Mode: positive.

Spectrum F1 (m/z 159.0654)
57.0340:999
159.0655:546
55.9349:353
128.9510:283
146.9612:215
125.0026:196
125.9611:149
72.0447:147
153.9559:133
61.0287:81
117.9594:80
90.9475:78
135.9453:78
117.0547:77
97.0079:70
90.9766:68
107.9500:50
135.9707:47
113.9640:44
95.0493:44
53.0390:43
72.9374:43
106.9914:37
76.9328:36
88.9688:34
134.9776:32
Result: Tentative composition C7H11O4+. RT = 221 s

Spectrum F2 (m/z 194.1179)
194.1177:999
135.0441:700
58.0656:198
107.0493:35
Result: [M]+ of C11H16NO2; best candidate, uncertain: (4-carboxyphenyl)methyl-trimethylazanium, C[N+](C)(C)Cc1ccc(C(=O)O)cc1. RT = 225 s.
Possible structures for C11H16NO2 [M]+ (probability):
  (4-carboxyphenyl)methyl-trimethylazanium, C[N+](C)(C)Cc1ccc(C(=O)O)cc1 0.58
  (3-carboxyphenyl)methyl-trimethylazanium, C[N+](C)(C)Cc1cccc(C(=O)O)c1 0.06
  other 0.36
Annotated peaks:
  194.1177 = precursor
  135.0441 = C8H7O2+ (C3H9N lost)
  107.0493 = C7H7O+ (C4H9NO lost)
  58.0656 = C3H8N+ (C8H8O2 lost)

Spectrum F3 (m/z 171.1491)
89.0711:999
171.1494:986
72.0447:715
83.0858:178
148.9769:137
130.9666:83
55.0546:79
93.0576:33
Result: Likely formula C9H18N2O ([M+H]+, ion C9H19N2O+). RT = 245 s.
Possible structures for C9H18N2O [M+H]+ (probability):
  3-Cyclohexyl-1,1-dimethylurea, CN(C)C(=O)NC1CCCCC1 0.28
  other 0.72
Annotated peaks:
  171.1494 = precursor
  89.0711 = C3H9N2O+ (C6H10 lost)
  83.0858 = C6H11+ (C3H8N2O lost)
  72.0447 = C3H6NO+ (C6H13N lost)
  55.0546 = C4H7+ (C5H12N2O lost)

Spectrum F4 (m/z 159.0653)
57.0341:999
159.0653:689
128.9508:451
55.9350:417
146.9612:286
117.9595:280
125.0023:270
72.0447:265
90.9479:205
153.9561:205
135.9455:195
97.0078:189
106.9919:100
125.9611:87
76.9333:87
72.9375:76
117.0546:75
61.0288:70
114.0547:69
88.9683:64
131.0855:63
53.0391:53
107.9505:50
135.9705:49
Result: Tentative composition C7H11O4+. RT = 254 s

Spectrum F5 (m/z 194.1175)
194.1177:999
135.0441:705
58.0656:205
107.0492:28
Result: [M]+ of C11H16NO2; best candidate, uncertain: (4-carboxyphenyl)methyl-trimethylazanium, C[N+](C)(C)Cc1ccc(C(=O)O)cc1. RT = 255 s.
Possible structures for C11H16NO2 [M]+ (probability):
  (4-carboxyphenyl)methyl-trimethylazanium, C[N+](C)(C)Cc1ccc(C(=O)O)cc1 0.58
  (3-carboxyphenyl)methyl-trimethylazanium, C[N+](C)(C)Cc1cccc(C(=O)O)c1 0.06
  other 0.36
Annotated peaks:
  194.1177 = precursor
  135.0441 = C8H7O2+ (C3H9N lost)
  58.0656 = C3H8N+ (C8H8O2 lost)

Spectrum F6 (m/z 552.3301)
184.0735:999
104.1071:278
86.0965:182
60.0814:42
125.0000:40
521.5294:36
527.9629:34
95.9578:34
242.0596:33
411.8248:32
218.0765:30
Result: Tentatively the lipid LPC 18:2;O2 (C26H50NO9P, [M+H]+). RT = 264 s.
Annotated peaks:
  184.0735 = C5H15NO4P+
  104.1071 = C5H14NO+
  86.0965 = C5H12N+
  60.0814 = C3H10N+

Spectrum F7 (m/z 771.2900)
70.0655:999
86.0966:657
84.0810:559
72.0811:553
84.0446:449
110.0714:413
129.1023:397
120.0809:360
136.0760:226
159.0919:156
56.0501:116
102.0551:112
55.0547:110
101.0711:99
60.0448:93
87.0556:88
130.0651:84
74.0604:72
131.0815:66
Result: Small ions: 159.0919 C10H11N2+, 136.0760 C8H10NO+, 131.0815 C5H11N2O2+, 130.0651 C9H8N+, 129.1023 C6H13N2O+, 120.0809 C8H10N+, 110.0714 C5H8N3+, 102.0551 C4H8NO2+, 101.0711 C4H9N2O+, 87.0556 C3H7N2O+, 86.0966 C5H12N+, 84.0810 C5H10N+, 84.0446 C4H6NO+, 74.0604 C3H8NO+, 72.0811 C4H10N+, 70.0655 C4H8N+, 60.0448 C2H6NO+, 55.0547 C4H7+. Commonly read as 159.0919 (tryptophan immonium), 136.0760 (tyrosine immonium), 120.0809 (phenylalanine immonium), though other structures fit. No confident formula. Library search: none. RT = 280 s

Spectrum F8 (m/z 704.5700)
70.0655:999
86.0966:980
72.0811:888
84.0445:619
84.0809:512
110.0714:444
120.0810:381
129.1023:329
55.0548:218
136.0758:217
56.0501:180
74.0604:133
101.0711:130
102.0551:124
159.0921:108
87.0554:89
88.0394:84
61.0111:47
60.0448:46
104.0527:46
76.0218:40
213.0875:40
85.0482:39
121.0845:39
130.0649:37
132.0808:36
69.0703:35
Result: Small ions: 159.0921 C10H11N2+, 136.0758 C8H10NO+, 129.1023 C6H13N2O+, 120.0810 C8H10N+, 110.0714 C5H8N3+, 102.0551 C4H8NO2+, 101.0711 C4H9N2O+, 88.0394 C3H6NO2+, 87.0554 C3H7N2O+, 86.0966 C5H12N+, 84.0809 C5H10N+, 84.0445 C4H6NO+, 74.0604 C3H8NO+, 72.0811 C4H10N+, 70.0655 C4H8N+, 56.0501 C3H6N+, 55.0548 C4H7+. Commonly read as 136.0758 (tyrosine immonium), 120.0810 (phenylalanine immonium), 110.0714 (histidine immonium), though other structures fit. No confident formula. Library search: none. RT = 283 s

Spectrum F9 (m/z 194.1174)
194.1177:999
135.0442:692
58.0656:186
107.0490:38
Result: [M]+ of C11H16NO2; best candidate, uncertain: (4-carboxyphenyl)methyl-trimethylazanium, C[N+](C)(C)Cc1ccc(C(=O)O)cc1. RT = 294 s.
Possible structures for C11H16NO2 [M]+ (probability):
  (4-carboxyphenyl)methyl-trimethylazanium, C[N+](C)(C)Cc1ccc(C(=O)O)cc1 0.58
  (3-carboxyphenyl)methyl-trimethylazanium, C[N+](C)(C)Cc1cccc(C(=O)O)c1 0.06
  other 0.36
Annotated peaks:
  194.1177 = precursor
  135.0442 = C8H7O2+ (C3H9N lost)
  107.0490 = C7H7O+ (C4H9NO lost)
  58.0656 = C3H8N+ (C8H8O2 lost)

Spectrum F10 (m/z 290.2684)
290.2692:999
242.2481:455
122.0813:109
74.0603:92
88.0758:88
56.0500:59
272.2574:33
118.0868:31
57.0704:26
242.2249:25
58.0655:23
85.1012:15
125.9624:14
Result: Likely formula C16H35NO3 ([M+H]+, ion C16H36NO3+). Likely class: Organonitrogen compounds. RT = 296 s.
Possible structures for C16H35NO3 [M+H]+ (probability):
  N,N-bis(2-hydroxyethyl)dodecan-1-amine oxide, CCCCCCCCCCCC[N+]([O-])(CCO)CCO 0.49
  other 0.51
Annotated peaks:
  290.2692 = precursor
  242.2481 = C15H32NO+ (CH4O2 lost)
  122.0813 = C4H12NO3+ (C12H24 lost)
  118.0868 = C5H12NO2+ (C11H24O lost)
  88.0758 = C4H10NO+
  74.0603 = C3H8NO+
  58.0655 = C3H8N+
  57.0704 = C4H9+
  56.0500 = C3H6N+

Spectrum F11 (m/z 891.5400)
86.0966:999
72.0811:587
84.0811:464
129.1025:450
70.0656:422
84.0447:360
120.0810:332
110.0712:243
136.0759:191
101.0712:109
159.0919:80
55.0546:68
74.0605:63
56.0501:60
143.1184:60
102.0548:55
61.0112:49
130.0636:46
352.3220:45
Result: Small ions: 159.0919 C10H11N2+, 143.1184 C7H15N2O+, 136.0759 C8H10NO+, 129.1025 C6H13N2O+, 120.0810 C8H10N+, 110.0712 C5H8N3+, 102.0548 C4H8NO2+, 101.0712 C4H9N2O+, 86.0966 C5H12N+, 84.0811 C5H10N+, 84.0447 C4H6NO+, 74.0605 C3H8NO+, 72.0811 C4H10N+, 70.0656 C4H8N+, 55.0546 C4H7+. Commonly read as 136.0759 (tyrosine immonium), 120.0810 (phenylalanine immonium), 110.0712 (histidine immonium), though other structures fit. No confident formula. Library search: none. RT = 296 s

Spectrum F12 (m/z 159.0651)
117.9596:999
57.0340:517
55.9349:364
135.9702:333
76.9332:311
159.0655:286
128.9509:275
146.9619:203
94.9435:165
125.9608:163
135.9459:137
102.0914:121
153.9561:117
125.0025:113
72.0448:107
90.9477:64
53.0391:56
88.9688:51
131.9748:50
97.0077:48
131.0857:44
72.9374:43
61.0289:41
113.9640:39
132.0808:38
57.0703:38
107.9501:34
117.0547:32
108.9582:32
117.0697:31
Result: Likely formula C7H10O4 ([M+H]+, ion C7H11O4+). Some main peaks are unassigned, so the spectrum may be mixed. RT = 304 s

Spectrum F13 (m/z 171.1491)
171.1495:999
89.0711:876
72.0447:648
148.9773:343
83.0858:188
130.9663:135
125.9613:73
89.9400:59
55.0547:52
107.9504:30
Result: Likely formula C9H18N2O ([M+H]+, ion C9H19N2O+). RT = 308 s.
Possible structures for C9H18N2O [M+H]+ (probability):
  3-Cyclohexyl-1,1-dimethylurea, CN(C)C(=O)NC1CCCCC1 0.28
  other 0.72
Annotated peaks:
  171.1495 = precursor
  89.0711 = C3H9N2O+ (C6H10 lost)
  83.0858 = C6H11+ (C3H8N2O lost)
  72.0447 = C3H6NO+ (C6H13N lost)
  55.0547 = C4H7+ (C5H12N2O lost)

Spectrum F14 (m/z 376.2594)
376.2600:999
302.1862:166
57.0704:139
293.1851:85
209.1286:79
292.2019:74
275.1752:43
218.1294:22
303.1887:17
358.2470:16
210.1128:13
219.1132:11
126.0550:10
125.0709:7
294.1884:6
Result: Likely CC(C)(C)C(=O)Nc1cc(NC(=O)C(C)(C)C)cc(NC(=O)C(C)(C)C)c1 (C21H33N3O3, [M+H]+). Likely class: Benzene and substituted derivatives. RT = 310 s.
Possible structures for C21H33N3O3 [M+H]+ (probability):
  CC(C)(C)C(=O)Nc1cc(NC(=O)C(C)(C)C)cc(NC(=O)C(C)(C)C)c1 0.75
  other 0.25
Annotated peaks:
  376.2600 = precursor
  302.1862 = C17H24N3O2+ (C4H10O lost)
  292.2019 = C16H26N3O2+ (*Nc1cc(NC(=O)C(C)(C)C)cc(NC(=O)C(C)(C)C)c1)
  275.1752 = C16H23N2O2+ (*c1cc(NC(=O)C(C)(C)C)cc(NC(=O)C(C)(C)C)c1)
  219.1132 = C12H15N2O2+ (C9H19NO lost)
  218.1294 = C12H16N3O+ (C9H18O2 lost)
  210.1128 = C11H16NO3+ (C10H18N2 lost)
  209.1286 = C11H17N2O2+ (C10H17NO lost)
  126.0550 = C6H8NO2+
  57.0704 = C4H9+ (*C(C)(C)C)

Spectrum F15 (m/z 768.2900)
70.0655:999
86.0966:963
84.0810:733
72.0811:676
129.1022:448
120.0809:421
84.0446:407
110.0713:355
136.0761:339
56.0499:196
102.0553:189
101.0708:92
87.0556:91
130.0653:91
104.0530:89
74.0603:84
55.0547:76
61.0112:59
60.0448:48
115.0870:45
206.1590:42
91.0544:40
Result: Small ions: 136.0761 C8H10NO+, 130.0653 C9H8N+, 129.1022 C6H13N2O+, 120.0809 C8H10N+, 110.0713 C5H8N3+, 102.0553 C4H8NO2+, 101.0708 C4H9N2O+, 87.0556 C3H7N2O+, 86.0966 C5H12N+, 84.0810 C5H10N+, 84.0446 C4H6NO+, 74.0603 C3H8NO+, 72.0811 C4H10N+, 70.0655 C4H8N+, 56.0499 C3H6N+, 55.0547 C4H7+. Commonly read as 136.0761 (tyrosine immonium), 120.0809 (phenylalanine immonium), 110.0713 (histidine immonium), though other structures fit. No confident formula. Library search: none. RT = 311 s

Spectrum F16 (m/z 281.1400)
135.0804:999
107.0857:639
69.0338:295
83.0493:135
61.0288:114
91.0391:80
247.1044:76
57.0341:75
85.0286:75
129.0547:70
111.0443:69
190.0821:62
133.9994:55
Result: Small ions: 135.0804 C9H11O+, 129.0547 C6H9O3+, 111.0443 C6H7O2+, 107.0857 C8H11+, 91.0391 C3H7O3+, 85.0286 C4H5O2+, 83.0493 C5H7O+, 69.0338 C4H5O+, 61.0288 C2H5O2+, 57.0341 C3H5O+. Ranked ion formulas (unconfirmed): C16H17N4O+, score 0.38. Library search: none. RT = 324 s

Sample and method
Organism or sample type: Mus musculus
MS platform: Q Exactive
Study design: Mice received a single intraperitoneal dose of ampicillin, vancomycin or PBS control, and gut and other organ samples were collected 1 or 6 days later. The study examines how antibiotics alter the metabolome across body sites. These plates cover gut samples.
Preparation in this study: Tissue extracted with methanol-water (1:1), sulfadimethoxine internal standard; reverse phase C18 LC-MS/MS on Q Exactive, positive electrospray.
Material: esophagus
Method: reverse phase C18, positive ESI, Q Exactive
Extract: methanol-water (1:1)
Project: ABX 3D Mouse Plates 1-16
